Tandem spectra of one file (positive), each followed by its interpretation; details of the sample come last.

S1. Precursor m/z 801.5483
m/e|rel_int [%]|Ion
219.174|71|C15H23O+
689.557|1|
728.460|3|C44H62N3O6+
776.548|2|
784.524|23|C48H70N3O6+
801.548|100|precursor
Call: Tentatively Irganox 3114, CC(C)(C)c1cc(Cn2c(=O)n(Cc3cc(C(C)(C)C)c(O)c(C(C)(C)C)c3)c(=O)n(Cc3cc(C(C)(C)C)c(O)c(C(C)(C)C)c3)c2=O)cc(C(C)(C)C)c1O (C48H69N3O6, [M+NH4]+). Retention 337 s.
Ranked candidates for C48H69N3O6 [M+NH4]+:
- Irganox 3114, CC(C)(C)c1cc(Cn2c(=O)n(Cc3cc(C(C)(C)C)c(O)c(C(C)(C)C)c3)c(=O)n(Cc3cc(C(C)(C)C)c(O)c(C(C)(C)C)c3)c2=O)cc(C(C)(C)C)c1O (65%)
- something else (35%)

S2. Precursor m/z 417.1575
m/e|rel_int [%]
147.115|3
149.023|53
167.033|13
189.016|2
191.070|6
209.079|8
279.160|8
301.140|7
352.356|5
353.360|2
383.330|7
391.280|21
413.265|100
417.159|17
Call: Best ion formula, uncertain: C19H31O6P2+. A better scan would help confirm this. Some main peaks are unassigned, so the spectrum may be mixed. Retention 310 s.

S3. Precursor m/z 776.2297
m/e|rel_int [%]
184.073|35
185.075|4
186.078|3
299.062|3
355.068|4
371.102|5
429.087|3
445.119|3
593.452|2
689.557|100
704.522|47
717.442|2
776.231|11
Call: Reads as siloxane background ion. A better scan would help confirm this. Retention 337 s.

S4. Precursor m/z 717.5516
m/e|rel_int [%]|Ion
184.072|38|C5H15NO4P+
675.540|100|C37H76N2O6P+
717.551|26|precursor
Call: Ion C39H78N2O7P+, likely [M+H]+ of C39H77N2O7P; structure open. Retention 309 s.

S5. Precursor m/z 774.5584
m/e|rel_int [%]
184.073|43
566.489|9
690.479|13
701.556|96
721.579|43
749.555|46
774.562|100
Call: Best ion formula, uncertain: C42H81NO9P+. A better scan would help confirm this. Retention 338 s.

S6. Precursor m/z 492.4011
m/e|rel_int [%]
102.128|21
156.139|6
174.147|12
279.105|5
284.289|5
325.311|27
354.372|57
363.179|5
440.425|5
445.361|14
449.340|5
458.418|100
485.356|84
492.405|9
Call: Best ion formula, uncertain: C30H54NO4+. A better scan would help confirm this. Some main peaks are unassigned, so the spectrum may be mixed. Retention 306 s.

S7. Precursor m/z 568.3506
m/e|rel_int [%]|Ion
327.074|7|
341.308|2|
383.138|13|C22H24O4P+
439.201|47|C26H32O4P+
495.265|29|C30H40O4P+
551.116|3|
551.329|100|C34H48O4P+
551.441|4|
568.348|5|precursor
Call: Ion C34H51NO4P+, likely [M+NH4]+ of C34H47O4P; structure open. Retention 340 s.
Ranked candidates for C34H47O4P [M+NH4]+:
- bis(2,4-ditert-butylphenyl) phenyl phosphate, CC(C)(C)c1ccc(OP(=O)(Oc2ccccc2)Oc2ccc(C(C)(C)C)cc2C(C)(C)C)c(C(C)(C)C)c1 (22%)
- CC(C)(C)c1ccc(OP(=O)(Oc2ccc(C(C)(C)C)cc2)Oc2ccc(C(C)(C)C)cc2C(C)(C)C)cc1 (in silico) (12%)
- something else (66%)

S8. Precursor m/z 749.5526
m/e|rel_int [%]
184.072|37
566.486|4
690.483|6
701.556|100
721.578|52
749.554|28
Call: The ion is C41H79N2NaO6P+. A better scan would help confirm this. Retention 338 s.

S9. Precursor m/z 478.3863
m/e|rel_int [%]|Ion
88.113|100|C5H14N+
149.023|44|C8H5O3+
167.034|13|C8H7O4+
191.070|5|C11H11O3+
209.082|5|
279.159|12|C16H23O4+
301.137|3|
352.352|3|
391.284|51|C24H39O4+
413.265|51|
417.159|15|
436.343|53|C26H46NO4+
478.384|20|precursor
Call: Best ion formula, uncertain: C29H52NO4+. Retention 311 s.

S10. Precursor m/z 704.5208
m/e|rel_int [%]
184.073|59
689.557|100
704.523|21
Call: The ion is C38H75NO8P+. Some main peaks are unassigned, so the spectrum may be mixed. Retention 336 s.

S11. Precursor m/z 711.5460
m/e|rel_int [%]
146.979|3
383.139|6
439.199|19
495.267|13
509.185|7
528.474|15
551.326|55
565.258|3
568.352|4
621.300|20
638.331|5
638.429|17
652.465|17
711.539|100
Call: Best ion formula, uncertain: C40H76N2O6P+. A better scan would help confirm this. Retention 341 s.

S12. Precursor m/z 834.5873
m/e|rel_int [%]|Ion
149.021|13|
236.237|22|C16H30N+
264.267|10|C18H34N+
279.159|11|C16H23O4+
391.283|70|C24H39O4+
413.267|61|C26H37O4+
417.158|15|C15H29O13+
436.339|58|
474.463|18|C32H60NO+
478.387|55|C29H52NO4+
492.476|87|C32H62NO2+
510.485|20|C32H64NO3+
816.579|76|C44H82NO12+
834.592|100|precursor
Call: Ion C44H84NO13+, likely [M+H]+ of C44H83NO13; structure open. Likely class: Sphingolipids. Retention 311 s.

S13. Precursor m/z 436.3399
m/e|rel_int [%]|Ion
147.116|4|
149.023|100|C8H5O3+
167.032|20|
191.070|5|C11H11O3+
209.080|7|C11H13O4+
279.157|20|C16H23O4+
301.139|6|
352.358|4|C23H46NO+
361.094|6|
383.331|8|
391.284|78|C24H39O4+
413.265|83|
417.159|33|
436.340|53|precursor
Call: Ion C26H46NO4+, likely [M+NH4]+ of C26H42O4; structure open. Likely class: Benzene and substituted derivatives. A better scan would help confirm this. Retention 311 s.

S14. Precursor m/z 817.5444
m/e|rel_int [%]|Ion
163.111|2|
179.106|2|
184.073|11|
217.157|15|
219.174|79|C15H23O+
260.163|5|C16H22NO2+
346.175|17|C18H24N3O4+
564.341|64|C33H46N3O5+
632.330|28|C36H46N3O7+
688.392|24|C40H54N3O7+
701.557|49|C46H73N2O3+
744.455|8|C44H62N3O7+
782.507|28|C48H68N3O6+
817.544|100|precursor
Call: Ion C48H73N4O7+, likely [M+NH4]+ of C48H69N3O7; structure open. Likely class: Benzene and substituted derivatives. Retention 319 s.
Ranked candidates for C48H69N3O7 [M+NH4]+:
- CC(C)(C)c1cc(Cn2c(=O)n(Cc3cc(C(C)(C)C)c(O)c(C(C)(C)C)c3)c(=O)n(C(O)c3cc(C(C)(C)C)c(O)c(C(C)(C)C)c3)c2=O)cc(C(C)(C)C)c1O (in silico) (12%)
- CC(C)(C)c1cc(Cn2c(=O)n(Cc3cc(C(C)(C)C)c(O)c(C(C)(C)C)c3)c(=O)n(Cc3cc(C(C)(C)C)c(O)c(C(C)(C)CO)c3)c2=O)cc(C(C)(C)C)c1O (in silico) (4%)
- something else (84%)

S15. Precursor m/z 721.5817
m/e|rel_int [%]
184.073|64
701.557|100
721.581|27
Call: Best ion formula, uncertain: C39H82N2O7P+. Retention 338 s.

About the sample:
Species: Homo sapiens
Material: plasma
Dataset: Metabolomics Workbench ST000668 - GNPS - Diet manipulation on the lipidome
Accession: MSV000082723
